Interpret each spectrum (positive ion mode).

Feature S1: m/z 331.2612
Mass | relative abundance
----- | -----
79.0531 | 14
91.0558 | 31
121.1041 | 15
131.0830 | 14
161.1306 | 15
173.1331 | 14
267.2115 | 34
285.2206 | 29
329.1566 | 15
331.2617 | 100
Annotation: The ion is C22H35O2+. A better scan would help confirm this. Retention time: 437 s.

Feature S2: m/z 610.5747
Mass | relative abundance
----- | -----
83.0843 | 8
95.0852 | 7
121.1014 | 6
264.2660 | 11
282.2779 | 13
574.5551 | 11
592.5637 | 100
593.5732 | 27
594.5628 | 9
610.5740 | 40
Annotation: Likely formula C38H75NO4 ([M+H]+, ion C38H76NO4+). Retention time: 499 s.
Fragment ions: m/z 83.0843 C6H11+ | m/z 95.0852 C7H11+ | m/z 121.1014 C9H13+ | m/z 264.2660 C18H34N+ | m/z 282.2779 C18H36NO+ | m/z 574.5551 C38H72NO2+ (loss of 2 H2O) | m/z 592.5637 C38H74NO3+ (loss of H2O) | m/z 610.5740 C38H76NO4+ (precursor)

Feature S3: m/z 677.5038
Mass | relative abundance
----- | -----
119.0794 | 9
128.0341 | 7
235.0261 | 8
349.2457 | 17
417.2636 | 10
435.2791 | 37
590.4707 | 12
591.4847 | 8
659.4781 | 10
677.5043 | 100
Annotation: Best ion formula, uncertain: C37H70N2NaO7+. A better scan would help confirm this. Retention time: 539 s.

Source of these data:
Organism: Homo sapiens
MS platform: maXis
Extract: methanol-water (1:1)
Method: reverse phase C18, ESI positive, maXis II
Material: feces
Clinical group: liver cirrhosis
Study: twin study
